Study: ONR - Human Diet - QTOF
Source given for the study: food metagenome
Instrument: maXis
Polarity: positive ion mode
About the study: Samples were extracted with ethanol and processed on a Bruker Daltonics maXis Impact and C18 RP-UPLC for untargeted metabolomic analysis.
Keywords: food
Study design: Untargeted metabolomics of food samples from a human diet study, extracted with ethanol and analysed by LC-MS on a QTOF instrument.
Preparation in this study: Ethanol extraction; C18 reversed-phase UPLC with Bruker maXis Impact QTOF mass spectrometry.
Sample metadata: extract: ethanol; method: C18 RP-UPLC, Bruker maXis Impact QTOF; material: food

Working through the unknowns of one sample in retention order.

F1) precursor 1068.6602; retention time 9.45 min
strong (>30%): 603.536 [C39H71O4+] 604.539 804.552 [C43H81O11P+•]
medium (5-30%): 184.072 220.037 [C7H11NO5P+] 466.130 [C28H20NO6+] 496.355 [C28H51NO4P+] 601.518 [C39H69O4+] 605.543 621.483 745.475 [C39H69O13+] 805.558 [C43H82O11P+] 806.558 822.569 [C39H85NO14P+] 823.573
weak (<5%): 337.274 [C21H37O3+] 600.508 778.538
Which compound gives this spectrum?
Likely formula C53H98NO18P ([M+H]+, ion C53H99NO18P+). This scan alone may not settle the call. (p = 0.71)

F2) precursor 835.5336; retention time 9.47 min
strong (>30%): 575.504 [C37H67O4+] 576.507
medium (5-30%): 184.073 [C9H12O4+•] 573.489 [C37H65O4+] 577.511
weak (<5%): 239.237 [C16H31O+] 263.236 [C18H31O+]
What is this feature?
A weak lead: PI 34:2, C43H79O13P, [M+H]+. (p = 0.63)

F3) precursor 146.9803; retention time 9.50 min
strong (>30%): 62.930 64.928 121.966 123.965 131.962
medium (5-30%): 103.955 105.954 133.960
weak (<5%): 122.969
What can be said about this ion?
Reads as inorganic or metal-containing ion. (p = 0.80)
